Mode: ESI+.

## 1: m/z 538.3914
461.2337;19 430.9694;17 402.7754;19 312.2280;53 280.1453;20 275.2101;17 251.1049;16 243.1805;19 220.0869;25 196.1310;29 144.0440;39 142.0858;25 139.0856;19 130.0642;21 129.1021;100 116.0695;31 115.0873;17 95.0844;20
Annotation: Fragments with one fitting formula: 116.0695 C5H10NO2+, 115.0873 C5H11N2O+. Formula: undetermined. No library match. Retention time: 463 s.

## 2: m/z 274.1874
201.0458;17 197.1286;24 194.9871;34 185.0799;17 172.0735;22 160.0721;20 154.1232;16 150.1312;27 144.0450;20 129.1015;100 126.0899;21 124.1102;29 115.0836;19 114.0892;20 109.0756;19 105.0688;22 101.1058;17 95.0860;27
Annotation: Fragments with one fitting formula: 101.1058 C5H13N2+, 95.0860 C7H11+. Formula: undetermined. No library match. Retention time: 466 s.

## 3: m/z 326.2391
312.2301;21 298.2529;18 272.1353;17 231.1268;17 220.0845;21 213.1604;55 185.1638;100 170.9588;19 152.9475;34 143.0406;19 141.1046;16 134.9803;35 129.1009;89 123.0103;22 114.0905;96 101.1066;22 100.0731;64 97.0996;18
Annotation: Fragments with one fitting formula: 101.1066 C5H13N2+, 97.0996 C7H13+. Formula: undetermined. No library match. Retention time: 496 s.

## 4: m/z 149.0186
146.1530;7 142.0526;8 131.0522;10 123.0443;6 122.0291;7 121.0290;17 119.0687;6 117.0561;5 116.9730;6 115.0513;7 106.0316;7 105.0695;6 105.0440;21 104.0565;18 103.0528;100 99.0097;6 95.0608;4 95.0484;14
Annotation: Formula: undetermined. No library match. Retention time: 483 s.

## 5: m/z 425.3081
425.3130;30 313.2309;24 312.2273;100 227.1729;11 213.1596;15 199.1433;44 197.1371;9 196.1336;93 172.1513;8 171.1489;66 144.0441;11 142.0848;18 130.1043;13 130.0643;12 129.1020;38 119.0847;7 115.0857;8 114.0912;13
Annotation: Fragments with one fitting formula: 115.0857 C5H11N2O+. Formula: undetermined. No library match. Retention time: 468 s.

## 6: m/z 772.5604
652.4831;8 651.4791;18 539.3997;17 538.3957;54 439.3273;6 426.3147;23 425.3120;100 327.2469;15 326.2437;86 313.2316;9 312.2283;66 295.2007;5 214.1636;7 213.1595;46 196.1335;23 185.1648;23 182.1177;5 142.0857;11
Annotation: [M+H]+ of C42H73N7O6; a weak lead is CNC(C(=O)NC(C(=O)N(C)C(C(=O)NC(C(=O)N(C)C(C(=O)N(C)C(C(=O)NCCc1ccccc1)C(C)C)C(C)C)C(C)C)C(C)C)C(C)C)C(C)C or something close to it. Class: Carboxylic acids and derivatives. Retention time: 497 s.
Assigned peaks: 213.1595: C11H21N2O2+; 196.1335: C11H18NO2+; 185.1648: C10H21N2O+; 182.1177: C10H16NO2+; 142.0857: C7H12NO2+
Chance of each structure for C42H73N7O6 [M+H]+: CNC(C(=O)NC(C(=O)N(C)C(C(=O)NC(C(=O)N(C)C(C(=O)N(C)C(C(=O)NCCc1ccccc1)C(C)C)C(C)C)C(C)C)C(C)C)C(C)C)C(C)C: 0.15; CC(C)C(N)C(=O)N(C)C(C(=O)NC(C(=O)N(C)C(C(=O)N(C)C(C(=O)N(C)C(C(=O)NCCc1ccccc1)C(C)C)C(C)C)C(C)C)C(C)C)C(C)C (in silico): 0.05; none of these: 0.80

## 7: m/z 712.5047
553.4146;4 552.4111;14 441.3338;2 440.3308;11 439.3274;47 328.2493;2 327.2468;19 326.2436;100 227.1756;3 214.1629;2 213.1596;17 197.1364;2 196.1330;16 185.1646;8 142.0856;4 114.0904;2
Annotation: [M+H]+ of C39H65N7O5; a weak lead is Rhabdopeptide J, CNC(C(=O)NC(C(=O)N(C)C(C(=O)N(C)C(C(=O)N(C)C(C(=O)NCCc1c[nH]c2ccccc12)C(C)C)C(C)C)C(C)C)C(C)C)C(C)C or something close to it. Class: Carboxylic acids and derivatives. Retention time: 464 s.
Assigned peaks: 213.1596: C11H21N2O2+; 196.1330: C11H18NO2+; 185.1646: C10H21N2O+; 142.0856: C7H12NO2+
Chance of each structure for C39H65N7O5 [M+H]+: Rhabdopeptide J, CNC(C(=O)NC(C(=O)N(C)C(C(=O)N(C)C(C(=O)N(C)C(C(=O)NCCc1c[nH]c2ccccc12)C(C)C)C(C)C)C(C)C)C(C)C)C(C)C: 0.37; CC(C)C(N)C(=O)N(C)C(C(=O)N(C)C(C(=O)N(C)C(C(=O)N(C)C(C(=O)NCCc1c[nH]c2ccccc12)C(C)C)C(C)C)C(C)C)C(C)C (in silico): 0.03; none of these: 0.60

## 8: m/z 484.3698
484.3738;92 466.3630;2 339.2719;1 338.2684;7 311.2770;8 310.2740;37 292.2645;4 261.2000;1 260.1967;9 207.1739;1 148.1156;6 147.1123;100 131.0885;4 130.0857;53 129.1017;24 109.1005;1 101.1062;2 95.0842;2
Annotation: Ion C26H50N3O5+, likely [M+H]+ of C26H49N3O5; structure open. Retention time: 499 s.
Assigned peaks: 484.3738: C26H50N3O5+ (precursor); 338.2684: C20H36NO3+ loss of C6H14N2O2; 310.2740: C19H36NO2+ loss of C7H14N2O3; 292.2645: C19H34NO+ loss of C7H16N2O4; 147.1123: C6H15N2O2+; 130.0857: C6H12NO2+

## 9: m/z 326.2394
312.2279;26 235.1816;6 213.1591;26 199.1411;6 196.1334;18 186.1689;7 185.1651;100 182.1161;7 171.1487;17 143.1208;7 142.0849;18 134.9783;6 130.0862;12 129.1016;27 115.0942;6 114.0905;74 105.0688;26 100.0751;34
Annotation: Formula candidates: C17H32N3O3+ (score 0.09, explains 85%). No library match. Retention time: 470 s.

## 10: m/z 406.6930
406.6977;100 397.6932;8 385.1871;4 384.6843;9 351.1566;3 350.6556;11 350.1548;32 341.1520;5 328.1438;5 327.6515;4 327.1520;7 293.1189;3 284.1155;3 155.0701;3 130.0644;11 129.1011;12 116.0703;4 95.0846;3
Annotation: Fragments with one fitting formula: 116.0703 C5H10NO2+. Formula: undetermined. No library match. Retention time: 450 s.

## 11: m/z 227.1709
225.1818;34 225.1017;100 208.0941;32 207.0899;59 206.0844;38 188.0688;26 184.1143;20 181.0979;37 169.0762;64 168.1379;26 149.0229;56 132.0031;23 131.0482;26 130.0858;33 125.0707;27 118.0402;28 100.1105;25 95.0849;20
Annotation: Fragments with one fitting formula: 100.1105 C6H14N+. Formula: undetermined. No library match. Retention time: 497 s.

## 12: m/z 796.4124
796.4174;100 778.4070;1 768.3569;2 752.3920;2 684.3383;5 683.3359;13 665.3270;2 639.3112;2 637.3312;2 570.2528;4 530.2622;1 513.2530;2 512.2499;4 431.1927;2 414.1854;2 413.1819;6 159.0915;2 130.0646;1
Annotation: Ion C38H59N7NaO10+, likely [M+Na]+ of C38H59N7O10; structure open. This ion alone may not settle the call. Retention time: 449 s.
Assigned peaks: 796.4174: C38H59N7NaO10+ (precursor); 778.4070: C38H57N7NaO9+ loss of H2O; 159.0915: C10H11N2+; 130.0646: C9H8N+

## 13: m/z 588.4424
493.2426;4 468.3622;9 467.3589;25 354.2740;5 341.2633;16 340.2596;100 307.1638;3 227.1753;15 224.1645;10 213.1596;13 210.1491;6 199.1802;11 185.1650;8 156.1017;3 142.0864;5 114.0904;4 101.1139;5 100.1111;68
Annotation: [M+H]+ of C33H57N5O4; a weak lead is CNC(C(=O)N(C)C(C(=O)N(C)C(C(=O)N(C)C(CC(C)C)C(=O)NCCc1ccccc1)C(C)C)C(C)C)C(C)C or something close to it. Class: Carboxylic acids and derivatives. Retention time: 474 s.
Assigned peaks: 227.1753: C12H23N2O2+; 224.1645: C13H22NO2+; 213.1596: C11H21N2O2+; 210.1491: C12H20NO2+; 199.1802: C11H23N2O+; 185.1650: C10H21N2O+; 142.0864: C7H12NO2+; 114.0904: C6H12NO+; 100.1111: C6H14N+

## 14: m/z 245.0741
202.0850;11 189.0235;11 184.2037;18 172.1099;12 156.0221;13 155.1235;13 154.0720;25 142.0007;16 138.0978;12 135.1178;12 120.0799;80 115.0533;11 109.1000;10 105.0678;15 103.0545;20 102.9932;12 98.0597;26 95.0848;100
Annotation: Formula candidates: C9H13N2O6+ (score 0.10, explains 56%). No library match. Retention time: 482 s.

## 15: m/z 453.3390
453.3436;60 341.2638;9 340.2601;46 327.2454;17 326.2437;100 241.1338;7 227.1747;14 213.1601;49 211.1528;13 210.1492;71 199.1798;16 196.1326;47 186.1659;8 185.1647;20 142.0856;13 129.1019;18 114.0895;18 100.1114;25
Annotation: Tentative composition C24H45N4O4+. Retention time: 495 s.
Assigned peaks: 453.3436: C24H45N4O4+ (precursor); 241.1338: C15H17N2O+; 227.1747: C12H23N2O2+; 210.1492: C12H20NO2+; 199.1798: C11H23N2O+; 196.1326: C11H18NO2+; 185.1647: C10H21N2O+; 142.0856: C7H12NO2+; 100.1114: C6H14N+

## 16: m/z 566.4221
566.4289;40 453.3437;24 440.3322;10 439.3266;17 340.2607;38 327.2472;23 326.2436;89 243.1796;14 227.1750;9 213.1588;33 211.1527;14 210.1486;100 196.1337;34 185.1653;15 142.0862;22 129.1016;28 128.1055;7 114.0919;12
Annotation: Tentative composition C30H56N5O5+. Retention time: 495 s.
Assigned peaks: 566.4289: C30H56N5O5+ (precursor); 440.3322: C25H46NO5+ loss of C5H10N4; 340.2607: C18H34N3O3+; 326.2436: C17H32N3O3+; 243.1796: C11H23N4O2+; 227.1750: C12H23N2O2+; 213.1588: C11H21N2O2+; 210.1486: C12H20NO2+; 196.1337: C11H18NO2+; 185.1653: C10H21N2O+; 142.0862: C7H12NO2+; 128.1055: C7H14NO+; 114.0919: C6H12NO+

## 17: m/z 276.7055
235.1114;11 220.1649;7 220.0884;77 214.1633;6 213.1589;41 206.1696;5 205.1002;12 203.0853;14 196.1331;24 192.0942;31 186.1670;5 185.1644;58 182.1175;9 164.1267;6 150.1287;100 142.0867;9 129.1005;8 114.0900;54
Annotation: Formula: undetermined. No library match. Retention time: 471 s.

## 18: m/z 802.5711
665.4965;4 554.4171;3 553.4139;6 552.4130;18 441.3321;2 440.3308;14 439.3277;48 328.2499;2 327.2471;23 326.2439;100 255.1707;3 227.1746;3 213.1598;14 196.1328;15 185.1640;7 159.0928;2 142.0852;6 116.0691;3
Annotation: Tentative composition C43H76N7O7+. Class: Carboxylic acids and derivatives. Retention time: 456 s.
Assigned peaks: 213.1598: C11H21N2O2+; 196.1328: C11H18NO2+; 185.1640: C10H21N2O+; 142.0852: C7H12NO2+

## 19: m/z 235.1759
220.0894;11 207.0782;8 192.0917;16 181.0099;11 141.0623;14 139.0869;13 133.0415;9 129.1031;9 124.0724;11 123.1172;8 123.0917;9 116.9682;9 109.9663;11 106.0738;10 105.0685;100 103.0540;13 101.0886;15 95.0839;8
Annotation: Fragments with one fitting formula: 123.1172 C9H15+. Formula: undetermined. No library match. Retention time: 472 s.

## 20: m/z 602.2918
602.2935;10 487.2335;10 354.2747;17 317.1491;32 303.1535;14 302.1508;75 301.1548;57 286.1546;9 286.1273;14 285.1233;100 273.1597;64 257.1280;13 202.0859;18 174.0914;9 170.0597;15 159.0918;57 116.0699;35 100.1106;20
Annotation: Ion C33H40N5O6+, likely [M+H]+ of C33H39N5O6; structure open. Retention time: 492 s.
Assigned peaks: 602.2935: C33H40N5O6+ (precursor); 487.2335: C28H31N4O4+ loss of C5H9NO2; 202.0859: C12H12NO2+; 174.0914: C11H12NO+; 170.0597: C11H8NO+; 159.0918: C10H11N2+; 116.0699: C5H10NO2+; 100.1106: C6H14N+

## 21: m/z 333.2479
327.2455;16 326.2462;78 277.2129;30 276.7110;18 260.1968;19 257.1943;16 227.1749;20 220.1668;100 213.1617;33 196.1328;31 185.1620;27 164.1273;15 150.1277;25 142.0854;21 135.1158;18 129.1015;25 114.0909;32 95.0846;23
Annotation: Fragments with one fitting formula: 150.1277 C10H16N+. Formula: undetermined. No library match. Retention time: 500 s.

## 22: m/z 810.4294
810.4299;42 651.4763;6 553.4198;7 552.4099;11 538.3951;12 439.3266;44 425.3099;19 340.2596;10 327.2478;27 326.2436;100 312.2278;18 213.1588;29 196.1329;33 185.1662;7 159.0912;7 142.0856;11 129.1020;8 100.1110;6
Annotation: Tentative composition C39H61N7NaO10+. This ion alone may not settle the call. Retention time: 487 s.
Assigned peaks: 810.4299: C39H61N7NaO10+ (precursor); 196.1329: C11H18NO2+; 159.0912: C10H11N2+; 142.0856: C7H12NO2+; 100.1110: C6H14N+

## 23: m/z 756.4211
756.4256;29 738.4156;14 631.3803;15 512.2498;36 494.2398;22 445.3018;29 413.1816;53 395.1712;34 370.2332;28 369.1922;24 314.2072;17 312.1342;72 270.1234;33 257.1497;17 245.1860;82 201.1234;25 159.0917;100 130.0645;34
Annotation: [M+H]+ of C38H57N7O9; a weak lead is CCC(C)C1NC(=O)C(C(C)C)NC(=O)C(C(C)O)NC(=O)C(Cc2c[nH]c3ccccc23)NC(=O)C(NC(C)=O)C(C)OC(=O)C(CC(C)C)NC1=O or something close to it. Class: Peptidomimetics. Retention time: 489 s.
Assigned peaks: 756.4256: C38H58N7O9+ (precursor); 738.4156: C38H56N7O8+ loss of H2O; 512.2498: C26H34N5O6+; 201.1234: C9H17N2O3+; 159.0917: C10H11N2+; 130.0645: C9H8N+
Chance of each structure for C38H57N7O9 [M+H]+: CCC(C)C1NC(=O)C(C(C)C)NC(=O)C(C(C)O)NC(=O)C(Cc2c[nH]c3ccccc23)NC(=O)C(NC(C)=O)C(C)OC(=O)C(CC(C)C)NC1=O: 0.38; none of these: 0.62

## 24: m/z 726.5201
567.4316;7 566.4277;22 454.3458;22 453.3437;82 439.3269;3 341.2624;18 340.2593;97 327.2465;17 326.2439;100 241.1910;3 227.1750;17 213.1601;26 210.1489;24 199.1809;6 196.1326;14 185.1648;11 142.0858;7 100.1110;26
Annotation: Ion C40H68N7O5+, likely [M+H]+ of C40H67N7O5; structure open. Retention time: 481 s.
Assigned peaks: 227.1750: C12H23N2O2+; 210.1489: C12H20NO2+; 199.1809: C11H23N2O+; 196.1326: C11H18NO2+; 185.1648: C10H21N2O+; 142.0858: C7H12NO2+; 100.1110: C6H14N+

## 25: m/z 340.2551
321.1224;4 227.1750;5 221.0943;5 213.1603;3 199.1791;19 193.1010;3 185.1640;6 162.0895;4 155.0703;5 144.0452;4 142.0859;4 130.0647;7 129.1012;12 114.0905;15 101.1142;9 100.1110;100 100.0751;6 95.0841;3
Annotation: Tentative composition C18H34N3O3+. May be an in-source fragment. Retention time: 453 s.
Assigned peaks: 227.1750: C12H23N2O2+ loss of C6H11NO; 199.1791: C11H23N2O+ loss of C7H11NO2; 185.1640: C10H21N2O+ loss of C8H13NO2; 155.0703: C8H11O3+ loss of C10H23N3; 144.0452: C9H6NO+ loss of C9H28N2O2; 142.0859: C7H12NO2+ loss of C11H22N2O; 130.0647: C9H8N+; 114.0905: C6H12NO+; 100.1110: C6H14N+; 100.0751: C5H10NO+

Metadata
Species: Photorhabdus or Xenorhabdus
Mass spectrometer: impact
Preparation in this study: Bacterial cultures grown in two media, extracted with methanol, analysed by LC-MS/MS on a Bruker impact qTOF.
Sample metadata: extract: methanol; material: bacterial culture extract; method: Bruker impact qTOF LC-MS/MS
Dataset: PhotoXeno Thai screen
